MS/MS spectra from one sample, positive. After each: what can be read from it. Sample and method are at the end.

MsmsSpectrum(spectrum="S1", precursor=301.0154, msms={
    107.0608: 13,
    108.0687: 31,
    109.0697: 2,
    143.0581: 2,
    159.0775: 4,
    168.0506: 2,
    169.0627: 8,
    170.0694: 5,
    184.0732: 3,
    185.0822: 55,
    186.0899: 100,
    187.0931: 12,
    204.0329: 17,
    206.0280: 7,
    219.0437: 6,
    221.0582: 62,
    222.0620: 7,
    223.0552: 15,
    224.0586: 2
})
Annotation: Formula candidates: C10H10ClN4O3S+, score 0.16. Neutral losses: SO3 to 221.0582. Elutes at 0.6 min.

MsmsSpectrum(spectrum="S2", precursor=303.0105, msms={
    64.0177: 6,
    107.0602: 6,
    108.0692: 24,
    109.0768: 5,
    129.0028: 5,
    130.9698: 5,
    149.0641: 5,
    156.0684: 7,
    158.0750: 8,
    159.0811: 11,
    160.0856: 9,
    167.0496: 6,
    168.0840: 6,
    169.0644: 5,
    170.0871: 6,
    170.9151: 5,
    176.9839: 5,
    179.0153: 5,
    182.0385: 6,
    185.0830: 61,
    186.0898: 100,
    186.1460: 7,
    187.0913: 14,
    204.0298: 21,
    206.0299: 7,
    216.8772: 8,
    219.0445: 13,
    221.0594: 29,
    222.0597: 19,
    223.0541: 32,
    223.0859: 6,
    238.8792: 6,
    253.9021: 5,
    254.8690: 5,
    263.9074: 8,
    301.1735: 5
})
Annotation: Neutral losses: SO3 to 223.0541. Elutes at 1.1 min.

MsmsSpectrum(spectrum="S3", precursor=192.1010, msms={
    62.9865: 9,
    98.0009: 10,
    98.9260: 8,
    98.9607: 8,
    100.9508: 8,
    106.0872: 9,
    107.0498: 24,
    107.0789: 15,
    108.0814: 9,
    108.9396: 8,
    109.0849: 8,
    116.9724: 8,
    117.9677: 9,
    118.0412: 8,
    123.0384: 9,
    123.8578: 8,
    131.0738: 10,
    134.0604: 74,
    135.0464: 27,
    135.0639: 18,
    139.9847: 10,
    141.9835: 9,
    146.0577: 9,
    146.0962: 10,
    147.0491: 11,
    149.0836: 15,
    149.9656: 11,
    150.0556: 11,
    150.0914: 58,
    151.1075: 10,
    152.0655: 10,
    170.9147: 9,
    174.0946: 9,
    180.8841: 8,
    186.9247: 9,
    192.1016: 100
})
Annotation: Tentative composition C11H14NO2+. Elutes at 2.5 min.

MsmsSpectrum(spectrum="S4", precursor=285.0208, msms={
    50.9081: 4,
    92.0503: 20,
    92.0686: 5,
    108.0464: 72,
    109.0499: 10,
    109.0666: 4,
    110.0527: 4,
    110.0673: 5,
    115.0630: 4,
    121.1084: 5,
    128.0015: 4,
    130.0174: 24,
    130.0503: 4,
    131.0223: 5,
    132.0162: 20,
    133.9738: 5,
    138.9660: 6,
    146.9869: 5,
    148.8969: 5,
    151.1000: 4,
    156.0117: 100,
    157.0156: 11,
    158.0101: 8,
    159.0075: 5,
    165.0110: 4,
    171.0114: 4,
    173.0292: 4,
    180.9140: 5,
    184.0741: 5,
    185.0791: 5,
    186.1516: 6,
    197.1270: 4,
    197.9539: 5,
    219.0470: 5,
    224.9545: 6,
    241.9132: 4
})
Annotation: [M+H]+ of C10H9ClN4O2S; probably Sulfaclozine, Nc1ccc(S(=O)(=O)Nc2cncc(Cl)n2)cc1 or a near isomer. Likely class: Benzene and substituted derivatives. Elutes at 3.5 min.
Peaks: m/z 159.0075 C4H4ClN4O+ | m/z 158.0101 C5H5ClN3O+ | m/z 156.0117 C6H6NO2S+ | m/z 130.0174 C4H5ClN3+ | m/z 128.0015 C4H3ClN3+ | m/z 109.0666 C7H9O+ | m/z 92.0503 C6H6N+
Possible structures for C10H9ClN4O2S [M+H]+ (probability): Sulfachloropyridazine, Nc1ccc(S(=O)(=O)Nc2ccc(Cl)nn2)cc1, p=30% | Sulfaclozine, Nc1ccc(S(=O)(=O)Nc2cncc(Cl)n2)cc1, p=30% | 4-amino-N-(3-chloropyrazin-2-yl)benzenesulfonamide, Nc1ccc(S(=O)(=O)Nc2nccnc2Cl)cc1, p=7% | not listed, p=33%

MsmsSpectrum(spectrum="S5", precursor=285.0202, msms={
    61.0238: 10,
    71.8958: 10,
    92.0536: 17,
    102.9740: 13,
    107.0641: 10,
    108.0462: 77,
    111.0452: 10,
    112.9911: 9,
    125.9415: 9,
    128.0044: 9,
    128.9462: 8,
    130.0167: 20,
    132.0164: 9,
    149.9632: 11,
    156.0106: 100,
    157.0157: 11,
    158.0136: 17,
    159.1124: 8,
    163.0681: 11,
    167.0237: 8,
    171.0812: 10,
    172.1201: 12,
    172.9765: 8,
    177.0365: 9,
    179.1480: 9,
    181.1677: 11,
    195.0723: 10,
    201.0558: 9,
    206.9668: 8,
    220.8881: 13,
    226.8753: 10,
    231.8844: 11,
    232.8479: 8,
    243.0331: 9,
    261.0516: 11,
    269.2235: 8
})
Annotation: Tentatively Sulfaclozine, Nc1ccc(S(=O)(=O)Nc2cncc(Cl)n2)cc1 (C10H9ClN4O2S, [M+H]+). Elutes at 4.0 min.

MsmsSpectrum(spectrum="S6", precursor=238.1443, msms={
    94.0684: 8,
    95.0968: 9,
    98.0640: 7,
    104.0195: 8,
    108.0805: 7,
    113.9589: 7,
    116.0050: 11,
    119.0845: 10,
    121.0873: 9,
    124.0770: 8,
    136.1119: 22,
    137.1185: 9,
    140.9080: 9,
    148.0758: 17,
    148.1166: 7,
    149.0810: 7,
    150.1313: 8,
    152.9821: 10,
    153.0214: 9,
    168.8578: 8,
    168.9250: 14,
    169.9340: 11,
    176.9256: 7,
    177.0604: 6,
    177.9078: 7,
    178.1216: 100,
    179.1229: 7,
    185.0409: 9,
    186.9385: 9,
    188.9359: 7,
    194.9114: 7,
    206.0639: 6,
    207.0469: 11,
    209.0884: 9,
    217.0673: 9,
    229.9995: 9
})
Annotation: Tentative composition C13H20NO3+. Elutes at 6.4 min.
Peaks: m/z 178.1216 C11H16NO+ (C2H4O2 lost) | m/z 148.0758 C9H10NO+ (C4H10O2 lost) | m/z 136.1119 C9H14N+ | m/z 124.0770 C7H10NO+ | m/z 121.0873 C5H13O3+ | m/z 119.0845 C9H11+ | m/z 108.0805 C7H10N+

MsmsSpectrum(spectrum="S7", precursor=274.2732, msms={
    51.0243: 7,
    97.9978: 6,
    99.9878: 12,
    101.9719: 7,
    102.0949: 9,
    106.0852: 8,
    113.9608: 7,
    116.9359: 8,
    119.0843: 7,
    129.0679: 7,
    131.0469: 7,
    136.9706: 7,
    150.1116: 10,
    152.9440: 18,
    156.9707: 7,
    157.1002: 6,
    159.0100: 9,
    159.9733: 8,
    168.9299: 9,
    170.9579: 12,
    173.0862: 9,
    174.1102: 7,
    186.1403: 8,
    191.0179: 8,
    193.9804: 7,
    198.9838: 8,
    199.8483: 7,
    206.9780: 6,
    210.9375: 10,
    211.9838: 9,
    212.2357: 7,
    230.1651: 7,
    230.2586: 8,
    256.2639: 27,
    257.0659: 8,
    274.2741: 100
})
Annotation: Tentative composition C16H36NO2+. Elutes at 7.0 min.

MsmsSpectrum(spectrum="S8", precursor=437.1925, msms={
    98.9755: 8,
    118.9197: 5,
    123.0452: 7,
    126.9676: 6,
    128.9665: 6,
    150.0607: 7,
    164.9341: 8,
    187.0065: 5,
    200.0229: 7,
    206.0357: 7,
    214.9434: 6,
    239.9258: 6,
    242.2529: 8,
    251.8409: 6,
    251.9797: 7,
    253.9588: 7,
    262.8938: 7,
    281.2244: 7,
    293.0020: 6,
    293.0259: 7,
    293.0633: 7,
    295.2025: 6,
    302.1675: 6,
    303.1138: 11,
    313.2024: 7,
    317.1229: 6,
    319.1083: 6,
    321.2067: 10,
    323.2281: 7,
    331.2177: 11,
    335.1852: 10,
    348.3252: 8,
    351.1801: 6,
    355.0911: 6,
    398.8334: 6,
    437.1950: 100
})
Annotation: Tentative composition C24H30NaO6+. This ion alone may not settle the call. Elutes at 8.0 min.

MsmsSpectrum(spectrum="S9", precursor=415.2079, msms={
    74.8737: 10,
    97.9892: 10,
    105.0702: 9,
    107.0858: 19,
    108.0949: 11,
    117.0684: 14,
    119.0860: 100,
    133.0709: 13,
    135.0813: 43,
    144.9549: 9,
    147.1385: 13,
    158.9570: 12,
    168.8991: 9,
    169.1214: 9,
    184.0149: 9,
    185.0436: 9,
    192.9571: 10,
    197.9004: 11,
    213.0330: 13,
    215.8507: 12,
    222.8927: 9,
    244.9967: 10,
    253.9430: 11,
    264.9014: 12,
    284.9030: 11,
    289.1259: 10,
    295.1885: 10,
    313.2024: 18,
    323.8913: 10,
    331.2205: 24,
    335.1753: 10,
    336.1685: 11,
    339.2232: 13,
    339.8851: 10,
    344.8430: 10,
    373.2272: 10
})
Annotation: Tentative composition C24H31O6+. Elutes at 8.0 min.
Peaks: m/z 295.1885 C17H27O4+ | m/z 185.0436 C8H9O5+ | m/z 169.1214 C10H17O2+ | m/z 147.1385 C8H19O2+ | m/z 135.0813 C9H11O+ | m/z 119.0860 C9H11+ | m/z 117.0684 C9H9+ | m/z 107.0858 C8H11+ | m/z 105.0702 C8H9+

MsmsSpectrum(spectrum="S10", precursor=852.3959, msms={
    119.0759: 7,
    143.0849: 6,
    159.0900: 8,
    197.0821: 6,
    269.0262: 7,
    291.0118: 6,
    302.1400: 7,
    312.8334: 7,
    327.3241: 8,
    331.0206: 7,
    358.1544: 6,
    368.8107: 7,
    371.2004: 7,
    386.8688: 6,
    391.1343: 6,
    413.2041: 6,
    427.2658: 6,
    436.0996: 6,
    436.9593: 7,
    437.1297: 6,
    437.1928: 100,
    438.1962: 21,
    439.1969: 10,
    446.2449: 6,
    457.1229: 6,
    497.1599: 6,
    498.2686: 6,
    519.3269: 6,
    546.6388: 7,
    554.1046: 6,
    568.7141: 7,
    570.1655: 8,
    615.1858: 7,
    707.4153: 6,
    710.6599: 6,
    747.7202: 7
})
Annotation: Tentative composition C48H60NaO12+. The selected precursor is its M+1 isotope peak. Elutes at 8.1 min.

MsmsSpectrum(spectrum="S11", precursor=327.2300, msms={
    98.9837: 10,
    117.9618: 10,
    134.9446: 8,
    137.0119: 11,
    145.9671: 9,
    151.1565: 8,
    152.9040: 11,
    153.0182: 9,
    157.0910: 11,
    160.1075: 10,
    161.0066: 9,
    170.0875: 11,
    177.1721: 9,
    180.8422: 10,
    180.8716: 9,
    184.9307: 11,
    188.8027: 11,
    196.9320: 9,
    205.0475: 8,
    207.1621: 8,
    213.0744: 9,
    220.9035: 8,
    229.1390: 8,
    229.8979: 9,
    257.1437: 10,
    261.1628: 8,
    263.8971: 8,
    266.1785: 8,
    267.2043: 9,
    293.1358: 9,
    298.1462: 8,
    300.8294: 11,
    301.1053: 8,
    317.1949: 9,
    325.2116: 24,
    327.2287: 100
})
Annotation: Tentative composition C22H31O2+. A better scan would help confirm this. Some main peaks are unassigned, so the spectrum may be mixed. Elutes at 9.8 min.

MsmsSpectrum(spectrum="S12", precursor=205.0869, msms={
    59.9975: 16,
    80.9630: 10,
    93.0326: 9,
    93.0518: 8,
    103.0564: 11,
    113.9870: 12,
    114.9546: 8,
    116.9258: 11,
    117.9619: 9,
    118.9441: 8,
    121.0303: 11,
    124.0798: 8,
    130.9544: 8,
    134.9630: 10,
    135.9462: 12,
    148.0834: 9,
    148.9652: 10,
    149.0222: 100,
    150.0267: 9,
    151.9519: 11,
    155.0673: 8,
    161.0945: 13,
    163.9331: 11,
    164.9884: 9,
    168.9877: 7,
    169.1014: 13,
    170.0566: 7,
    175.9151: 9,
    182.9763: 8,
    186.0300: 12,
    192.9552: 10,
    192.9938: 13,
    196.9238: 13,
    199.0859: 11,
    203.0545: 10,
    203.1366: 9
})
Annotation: Tentative composition C12H13O3+. A better scan would help confirm this. Some main peaks are unassigned, so the spectrum may be mixed. Elutes at 10.0 min.

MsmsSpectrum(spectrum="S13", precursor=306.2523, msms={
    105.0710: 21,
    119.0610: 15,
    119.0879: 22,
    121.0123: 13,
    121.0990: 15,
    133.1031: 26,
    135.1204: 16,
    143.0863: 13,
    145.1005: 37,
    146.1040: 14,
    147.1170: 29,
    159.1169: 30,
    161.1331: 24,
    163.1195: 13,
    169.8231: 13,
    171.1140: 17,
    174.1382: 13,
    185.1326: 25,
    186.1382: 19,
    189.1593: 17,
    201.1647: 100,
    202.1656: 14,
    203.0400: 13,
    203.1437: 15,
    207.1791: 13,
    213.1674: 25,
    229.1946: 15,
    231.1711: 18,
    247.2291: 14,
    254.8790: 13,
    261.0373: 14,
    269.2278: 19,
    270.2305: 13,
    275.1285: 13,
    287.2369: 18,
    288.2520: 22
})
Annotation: Tentative composition C20H33O2+. The selected precursor is its M+1 isotope peak. Elutes at 10.4 min.

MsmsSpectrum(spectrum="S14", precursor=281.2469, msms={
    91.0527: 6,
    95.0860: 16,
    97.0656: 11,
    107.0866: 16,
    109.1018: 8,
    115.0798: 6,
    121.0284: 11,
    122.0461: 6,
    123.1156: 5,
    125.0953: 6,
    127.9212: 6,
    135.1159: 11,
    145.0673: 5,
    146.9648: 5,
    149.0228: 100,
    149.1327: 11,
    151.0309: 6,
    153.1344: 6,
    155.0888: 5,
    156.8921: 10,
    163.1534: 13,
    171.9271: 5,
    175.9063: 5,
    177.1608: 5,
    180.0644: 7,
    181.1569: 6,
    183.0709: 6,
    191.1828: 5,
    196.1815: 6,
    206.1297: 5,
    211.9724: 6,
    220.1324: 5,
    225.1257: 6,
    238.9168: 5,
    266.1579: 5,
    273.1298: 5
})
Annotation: Tentative composition C18H33O2+. Some main peaks are unassigned, so the spectrum may be mixed. Elutes at 10.6 min.

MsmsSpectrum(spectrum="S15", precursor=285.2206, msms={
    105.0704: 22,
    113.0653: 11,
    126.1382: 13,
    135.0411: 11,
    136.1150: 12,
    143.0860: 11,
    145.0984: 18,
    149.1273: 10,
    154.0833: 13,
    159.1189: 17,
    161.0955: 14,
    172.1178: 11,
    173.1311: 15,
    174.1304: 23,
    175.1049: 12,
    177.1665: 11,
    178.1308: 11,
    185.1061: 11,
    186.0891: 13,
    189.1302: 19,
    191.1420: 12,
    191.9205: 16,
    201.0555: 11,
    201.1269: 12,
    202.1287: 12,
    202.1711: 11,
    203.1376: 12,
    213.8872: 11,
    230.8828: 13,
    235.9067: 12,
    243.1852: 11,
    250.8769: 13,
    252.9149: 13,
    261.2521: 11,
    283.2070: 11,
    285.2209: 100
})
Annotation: Tentative composition C20H29O+. A better scan would help confirm this. Some main peaks are unassigned, so the spectrum may be mixed. Elutes at 11.1 min.

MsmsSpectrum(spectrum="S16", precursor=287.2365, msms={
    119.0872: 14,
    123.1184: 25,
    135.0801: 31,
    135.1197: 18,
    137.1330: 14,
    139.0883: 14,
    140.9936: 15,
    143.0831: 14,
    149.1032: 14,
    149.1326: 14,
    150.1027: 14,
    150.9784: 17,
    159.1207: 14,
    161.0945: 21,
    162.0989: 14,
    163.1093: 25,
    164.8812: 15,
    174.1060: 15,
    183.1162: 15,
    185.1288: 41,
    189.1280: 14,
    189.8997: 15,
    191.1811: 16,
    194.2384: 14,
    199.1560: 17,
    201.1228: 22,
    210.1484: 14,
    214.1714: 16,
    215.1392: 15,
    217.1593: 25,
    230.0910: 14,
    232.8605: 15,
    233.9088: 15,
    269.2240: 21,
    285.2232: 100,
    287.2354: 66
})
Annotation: Ion formula C20H31O+; adduct and structure open. Elutes at 11.3 min.

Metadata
Species: Homo sapiens
Acquired on: maXis
Sample: blank or medium control
Study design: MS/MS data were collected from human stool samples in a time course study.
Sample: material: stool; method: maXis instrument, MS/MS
Project: Human Stool Study from Human Stool
